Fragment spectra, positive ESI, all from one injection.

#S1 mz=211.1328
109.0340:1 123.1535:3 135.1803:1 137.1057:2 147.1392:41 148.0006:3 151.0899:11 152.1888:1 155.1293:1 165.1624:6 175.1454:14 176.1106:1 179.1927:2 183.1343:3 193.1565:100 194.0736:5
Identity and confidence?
Ion formula C12H19O3+; adduct and structure open. A better scan would help confirm this. Some main peaks are unassigned, so the spectrum may be mixed. Retention 264 s.

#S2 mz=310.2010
93.0699:6[C7H9+] 95.0854:1 105.0699:1 107.0492:3[C7H7O+] 107.0857:2[C8H11+] 111.0442:2[C6H7O2+] 121.1012:21[C9H13+] 125.0595:2[C7H9O2+] 131.0854:3[C10H11+] 144.1018:4[C7H14NO2+] 149.0959:12[C10H13O+] 157.0497:1[C7H9O4+] 167.1066:3[C10H15O2+] 235.1783:3 251.1276:24[C14H19O4+] 292.1870:1 292.2381:7 310.2007:100[C17H28NO4+ (precursor)]
Which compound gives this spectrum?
Tentative composition C17H28NO4+. Likely class: Fatty Acyls. Estimated probability 0.75. Retention 266 s.

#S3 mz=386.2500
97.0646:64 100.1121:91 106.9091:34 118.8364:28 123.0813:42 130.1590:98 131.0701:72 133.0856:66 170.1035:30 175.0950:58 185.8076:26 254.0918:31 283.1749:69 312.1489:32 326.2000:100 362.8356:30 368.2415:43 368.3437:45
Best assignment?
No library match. No confident formula. Losses from the precursor: H2O to 368.2415. Low-mass fragments fit 130.1590 C8H20N+, 123.0813 C8H11O+, 100.1121 C6H14N+. Retention 267 s.

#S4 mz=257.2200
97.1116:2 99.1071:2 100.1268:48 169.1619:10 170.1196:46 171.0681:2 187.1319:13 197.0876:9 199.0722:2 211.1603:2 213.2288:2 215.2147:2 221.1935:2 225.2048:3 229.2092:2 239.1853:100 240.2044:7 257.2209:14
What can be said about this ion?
Ion formula C14H29N2O2+; adduct and structure open. A better scan would help confirm this. Some main peaks are unassigned, so the spectrum may be mixed. Retention 271 s.

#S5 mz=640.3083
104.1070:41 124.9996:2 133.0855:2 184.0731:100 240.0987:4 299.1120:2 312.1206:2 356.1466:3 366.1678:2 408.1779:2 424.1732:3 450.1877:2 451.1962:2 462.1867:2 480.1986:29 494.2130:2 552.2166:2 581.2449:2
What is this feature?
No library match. Formula candidates: C28H51NO13P+ (score 0.13, explains 97%). Low-mass fragments fit 104.1070 C5H14NO+. Possible markers: 104.1070 (choline). Retention 274 s.

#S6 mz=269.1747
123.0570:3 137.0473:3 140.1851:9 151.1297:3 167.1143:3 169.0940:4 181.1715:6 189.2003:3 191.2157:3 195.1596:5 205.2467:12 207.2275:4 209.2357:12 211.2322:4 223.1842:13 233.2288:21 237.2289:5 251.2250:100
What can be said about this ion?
Ion formula C15H25O4+; adduct and structure open. A better scan would help confirm this. Some main peaks are unassigned, so the spectrum may be mixed. Retention 278 s.

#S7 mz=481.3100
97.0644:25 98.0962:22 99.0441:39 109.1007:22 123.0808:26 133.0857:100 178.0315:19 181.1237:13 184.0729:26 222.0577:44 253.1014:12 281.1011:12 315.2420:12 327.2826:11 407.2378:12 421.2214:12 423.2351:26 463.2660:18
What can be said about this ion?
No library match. No confident formula. Low-mass fragments fit 109.1007 C8H13+, 98.0962 C6H12N+. Retention 283 s.

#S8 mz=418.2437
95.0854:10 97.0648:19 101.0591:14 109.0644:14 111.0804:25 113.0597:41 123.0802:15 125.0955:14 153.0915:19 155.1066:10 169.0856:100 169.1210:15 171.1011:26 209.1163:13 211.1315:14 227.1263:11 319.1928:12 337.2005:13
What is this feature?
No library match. Formula candidates: C20H36NO8+ (score 0.48, explains 92%). Low-mass fragments fit 95.0854 C7H11+. Retention 284 s.

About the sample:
Source: Mus musculus; MERS coronavirus
Mass spectrometer: LTQ Orbitrap Velos
Preparation in this study: MPLEx chloroform/methanol extraction of lung homogenate; lipid (organic) phase analysed by LC-MS/MS on an LTQ Orbitrap Velos, positive mode, HSS T3 column.
Sample: strain: C57BL/6J-hDPP4; material: lung; treatment: icMERS-CoV MA1 infection, 5x10^6 pfu; dose: 5x10^6 pfu; time: day 4; method: lipidomics LC-MS/MS positive mode, LTQ Orbitrap Velos, HSS T3
Dataset: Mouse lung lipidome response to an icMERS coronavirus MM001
